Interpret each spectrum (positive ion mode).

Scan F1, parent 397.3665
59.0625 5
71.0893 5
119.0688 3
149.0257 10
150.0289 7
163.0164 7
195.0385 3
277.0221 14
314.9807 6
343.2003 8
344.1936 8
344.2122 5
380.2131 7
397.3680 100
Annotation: Composition C25H49O3+; not identified further. Another ion of the same compound would help confirm this. RT 340 s.

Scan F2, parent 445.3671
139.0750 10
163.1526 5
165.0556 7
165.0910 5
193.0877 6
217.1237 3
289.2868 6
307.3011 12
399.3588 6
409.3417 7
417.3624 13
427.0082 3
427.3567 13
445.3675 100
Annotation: Ion formula probably C29H49O3+. RT 337 s.

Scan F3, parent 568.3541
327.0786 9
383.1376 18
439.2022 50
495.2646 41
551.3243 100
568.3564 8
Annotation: Likely formula C34H47O4P ([M+NH4]+, ion C34H51NO4P+). RT 347 s.

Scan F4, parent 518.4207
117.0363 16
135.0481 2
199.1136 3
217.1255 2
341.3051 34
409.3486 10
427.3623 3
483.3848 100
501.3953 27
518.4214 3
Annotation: Mass differences fit NH3 to 501.3953, H2O + NH3 to 483.3848. Formula candidates: C29H60NO4S+ (score 0.30, explains 100%). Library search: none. RT 350 s.

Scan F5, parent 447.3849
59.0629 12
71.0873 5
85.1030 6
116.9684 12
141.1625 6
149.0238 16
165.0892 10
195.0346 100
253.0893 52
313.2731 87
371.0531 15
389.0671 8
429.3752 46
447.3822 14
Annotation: Ion formula probably C29H51O3+. RT 337 s.

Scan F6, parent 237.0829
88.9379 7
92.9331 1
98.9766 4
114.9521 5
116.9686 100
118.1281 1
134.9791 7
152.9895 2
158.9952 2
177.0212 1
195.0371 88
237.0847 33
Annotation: Likely calcium adduct ion: CaC8H21O3S+. Confidence 0.93. RT 347 s.

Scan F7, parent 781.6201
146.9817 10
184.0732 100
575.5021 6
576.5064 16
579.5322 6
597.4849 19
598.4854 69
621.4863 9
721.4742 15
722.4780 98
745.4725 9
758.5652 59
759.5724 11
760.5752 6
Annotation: Lipid SM 40:4;O2 (C45H85N2O6P, [M+H]+); chains and positions are not fixed. RT 381 s.

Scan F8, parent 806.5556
184.0736 23 C5H15NO4P+
354.1288 2
537.3438 7
550.3374 2 C23H53NO11P+
606.4106 3 C31H61NO8P+
650.4304 7
661.4738 21 C39H65O8+ (loss of C3H16NO3P)
665.4716 5
690.4633 3
706.4846 3
724.5470 8 C38H79NO9P+ (loss of C4H2O2)
748.5269 2
760.5369 3
806.5571 100 precursor
Annotation: Ion formula probably C42H81NO11P+. Confidence 0.51. RT 325 s.

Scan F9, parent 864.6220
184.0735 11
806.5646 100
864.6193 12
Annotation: Ion formula probably C46H90NO11S+. Confidence 0.53. RT 372 s.

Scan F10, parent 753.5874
184.0732 1
570.5193 17
580.5338 1
694.5110 30 C38H74NNaO6P+ (loss of C3H9N)
731.6019 1
753.5842 100 precursor
Annotation: Probably SM 36:1;O2, C41H83N2O6P, as [M+Na]+. Confidence 0.90. RT 398 s.

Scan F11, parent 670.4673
119.0858 22 C9H11+
129.0554 4 C6H9O3+
135.0801 3
239.2376 16 C16H31O+
253.0800 10
279.0928 3
367.2837 5 C22H39O4+
385.2942 50 C22H41O5+
501.3354 5
501.3592 26 C31H49O5+ (loss of C9H15NO2)
519.3646 86 C31H51O6+ (loss of C9H13NO)
653.4420 100 C40H61O7+ (loss of NH3)
668.3164 3
670.4642 62 precursor
Annotation: Ion formula probably C40H64NO7+. Confidence 0.62. RT 313 s.

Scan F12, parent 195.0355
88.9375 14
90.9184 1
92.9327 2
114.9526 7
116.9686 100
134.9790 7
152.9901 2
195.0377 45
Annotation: Likely inorganic or metal-containing ion. Confidence 0.80. RT 324 s.

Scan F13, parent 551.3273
228.0915 1
327.0773 29 C18H16O4P+
379.4013 1
383.1404 42 C22H24O4P+ (loss of C12H24)
439.2021 92 C26H32O4P+ (loss of C8H16)
495.2648 56 C30H40O4P+ (loss of C4H8)
551.3276 100 precursor
Annotation: Tentatively bis(2,4-ditert-butylphenyl) phenyl phosphate, CC(C)(C)c1ccc(OP(=O)(Oc2ccccc2)Oc2ccc(C(C)(C)C)cc2C(C)(C)C)c(C(C)(C)C)c1 (C34H47O4P, [M+H]+). Confidence 0.55. RT 347 s.
Candidates for C34H47O4P [M+H]+, with the chance of each: bis(2,4-ditert-butylphenyl) phenyl phosphate, CC(C)(C)c1ccc(OP(=O)(Oc2ccccc2)Oc2ccc(C(C)(C)C)cc2C(C)(C)C)c(C(C)(C)C)c1, p=0.55 | not listed, p=0.45

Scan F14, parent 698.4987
119.0862 30 C9H11+
133.0650 1
413.3250 5 C24H45O5+
547.3964 8 C33H55O6+ (loss of C9H13NO)
561.3767 3
663.4599 2
679.2746 1
681.4694 100 C42H65O7+ (loss of NH3)
698.4958 35 precursor
Annotation: Ion formula probably C42H68NO7+. Confidence 0.58. RT 372 s.
Candidates for C42H64O7 [M+NH4]+, with the chance of each: CCCCCCCCCCCCCCCCCC(=O)OCC(O)C1OC(c2ccc(C)c(C)c2)OC2COC(c3ccc(C)c(C)c3)OC21, p=0.14 | not listed, p=0.86

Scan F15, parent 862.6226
184.0743 2
252.2685 2
264.2677 30 C18H34N+
282.2784 4
490.4940 3
502.4957 15 C34H64NO+
504.5155 2
520.5074 95 C34H66NO2+
538.5186 15 C34H68NO3+
682.5552 6
802.5378 3
804.5472 11 C42H78NO13+ (loss of C4H10)
844.6113 100 C46H86NO12+ (loss of H2O)
862.6208 81 precursor
Annotation: A weak lead: Hex2Cer 34:1;O2, C46H87NO13, [M+H]+. Confidence 0.67. RT 356 s.

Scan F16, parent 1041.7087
264.2665 8
282.2747 2
502.4968 7 C34H64NO+
520.5103 50
538.5203 14
682.5602 7 C40H76NO7+
844.6182 10 C46H86NO12+ (loss of C6H15NO6)
862.5812 2
862.6210 5 C46H88NO13+ (loss of C6H13NO5)
979.4694 3
1006.6639 50 C52H96NO17+ (loss of H2O + NH3)
1006.6980 15
1024.5948 2
1024.6709 100 C52H98NO18+ (loss of NH3)
Annotation: Likely formula C52H97NO18 ([M+NH4]+, ion C52H101N2O18+). Confidence 0.98. RT 346 s.
Candidates for C52H97NO18 [M+NH4]+, with the chance of each: CCCCCCCCCCCCCC=CC(O)C(COC1OC(CO)C(OC2OC(CO)C(OC3OC(CO)C(O)C(O)C3O)C(O)C2O)C(O)C1O)NC(=O)CCCCCCCCCCCCCCC, p=0.30 | iGb3Cer d18:0/16:1, CCCCCCCCCC=CCCCCC(=O)NC(COC1OC(CO)C(OC2OC(CO)C(O)C(OC3OC(CO)C(O)C(O)C3O)C2O)C(O)C1O)C(O)CCCCCCCCCCCCCCC, p=0.09 | CCCCCCCCCCCCCC=CC(O)C(COC1OC(COC2OC(COC3OC(CO)C(O)C(O)C3O)C(O)C(O)C2O)C(O)C(O)C1O)NC(=O)CCCCCCCCCCCCCCC, p=0.06 | CCCCCCCCCCC=CCCCCCCCCCCCC(=O)NC(COC1OC(CO)C(OC2OC(CO)C(OC3OC(CO)C(O)C(O)C3O)C(O)C2O)C(O)C1O)C(O)CCCCCCC, p=0.03 | not listed, p=0.52

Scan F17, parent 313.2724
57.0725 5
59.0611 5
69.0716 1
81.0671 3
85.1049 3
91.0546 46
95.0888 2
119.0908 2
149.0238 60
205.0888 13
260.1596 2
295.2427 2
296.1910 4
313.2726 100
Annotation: Small ions: 91.0546 C7H7+, 59.0611 C2H7N2+. No formula scored well. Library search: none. RT 342 s.

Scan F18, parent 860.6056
250.2510 4
262.2518 24 C18H32N+
264.2704 3
280.2631 3
500.4843 15 C34H62NO+
518.4907 81 C34H64NO2+
536.5041 21 C34H66NO3+
675.5302 3
680.5397 7
698.5536 3
800.5002 3
800.5420 3
842.5925 100
860.6079 93 precursor
Annotation: Composition C46H86NO13+; not identified further. Confidence 1.00. RT 325 s.

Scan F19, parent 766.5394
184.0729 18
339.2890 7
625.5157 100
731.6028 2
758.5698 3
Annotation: Composition C43H77NO8P+; not identified further. RT 393 s.

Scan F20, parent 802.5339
146.9826 1 C2H5NaO4P+
184.0732 1
597.4836 1
619.4678 16
703.5734 1
743.4612 16 C41H69NaO8P+ (loss of C3H9N)
744.5552 1
799.9366 1
802.5360 100 precursor
Annotation: Probably PC 36:5, C44H78NO8P, as [M+Na]+. Confidence 0.86. RT 354 s.

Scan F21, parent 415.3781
57.0731 3
67.0581 2
69.0712 2
71.0887 2
95.0878 2
109.1024 3
123.1157 3
137.1288 3
151.1494 2
323.3359 15
341.3388 5
364.7538 9
397.3648 100 C25H49O3+ (loss of H2O)
415.3757 28 precursor
Annotation: A weak lead: MG 22:0, C25H50O4, [M+H]+. Confidence 0.63. RT 337 s.

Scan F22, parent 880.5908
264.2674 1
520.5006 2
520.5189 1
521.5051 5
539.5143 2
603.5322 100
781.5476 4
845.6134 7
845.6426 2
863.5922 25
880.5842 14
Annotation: Ion formula probably C45H87NO13P+. Likely class: Glycerophospholipids. Confidence 0.86. RT 356 s.

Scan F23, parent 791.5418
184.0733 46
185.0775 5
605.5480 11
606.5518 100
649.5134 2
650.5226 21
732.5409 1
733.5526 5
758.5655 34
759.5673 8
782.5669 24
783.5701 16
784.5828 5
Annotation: Ion formula probably C45H77NO8P+. What was isolated is the M+1 isotope of that ion. RT 388 s.

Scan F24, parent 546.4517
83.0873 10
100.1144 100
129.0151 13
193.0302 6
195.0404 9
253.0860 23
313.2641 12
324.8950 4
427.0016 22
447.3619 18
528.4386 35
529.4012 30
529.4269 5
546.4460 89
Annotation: Ion formula probably C34H60NO4+. RT 342 s.

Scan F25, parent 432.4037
57.0734 2
71.0877 2
81.0708 2
95.0870 3
97.1006 3
123.1181 2
137.1321 2
238.0869 2
305.3204 5 C22H41+ (loss of C3H13NO4)
323.3325 18 C22H43O+ (loss of C3H11NO3)
341.3393 7 C22H45O2+ (loss of C3H9NO2)
397.3652 100 C25H49O3+ (loss of H2O + NH3)
415.3761 64 C25H51O4+ (loss of NH3)
432.4016 12 precursor
Annotation: A weak lead: MG 22:0, C25H50O4, [M+NH4]+. Confidence 0.66. RT 340 s.

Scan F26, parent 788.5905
184.0732 16
730.5336 100 C40H77NO8P+ (loss of C2H6N2)
788.5895 32 precursor
Annotation: Ion formula probably C42H83N3O8P+. Confidence 0.58. RT 345 s.
Candidates for C42H82N3O8P [M+H]+, with the chance of each: CCCCCCCCCCCCCCCC(=O)OCC(COP(=O)([O-])OCC[N+](C)(C)C)OC(=O)CCCCCCCCCCCCC1(CCCC)N=N1, p=0.14 | CCCCCCCCCCCCCCCCCC(=O)OCC(COP(=O)([O-])OCC[N+](C)(C)C)OC(=O)CCCCCCCCCCC1(CCCC)N=N1, p=0.05 | CCCCCCCCCCCCCCCCCC(=O)OCC(COP(=O)([O-])OCC[N+](C)(C)C)OC(=O)CCCCC1(CCCCCCCCCC)N=N1, p=0.03 | not listed, p=0.78

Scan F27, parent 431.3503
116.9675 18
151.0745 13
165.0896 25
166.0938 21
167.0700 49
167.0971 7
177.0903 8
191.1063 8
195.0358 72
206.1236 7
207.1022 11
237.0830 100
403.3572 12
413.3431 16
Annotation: Mass differences fit H2O to 413.3431, CO to 403.3572. No formula scored well. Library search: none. RT 334 s.

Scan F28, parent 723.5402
146.9814 1
500.4823 1
540.4734 23
664.4654 32 C36H68NNaO6P+ (loss of C3H9N)
721.2192 1
723.5388 100 precursor
Annotation: A weak lead: SM 34:2;O2, C39H77N2O6P, [M+Na]+. Confidence 0.56. RT 322 s.

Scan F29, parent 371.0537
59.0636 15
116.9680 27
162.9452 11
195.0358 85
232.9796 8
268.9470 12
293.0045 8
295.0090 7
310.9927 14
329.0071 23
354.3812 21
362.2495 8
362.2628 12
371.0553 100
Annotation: Likely metal adduct ion. A better scan would help confirm this. Confidence 0.73. RT 352 s.

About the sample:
Organism: Homo sapiens
Material: fasted plasma
Method: positive mode QTOF
Clinical group: bipolar disorder (type I)
Dataset: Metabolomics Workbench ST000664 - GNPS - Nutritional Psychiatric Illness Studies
Tags: Metabolomics Workbench, ST000664, MS analysis
Accession: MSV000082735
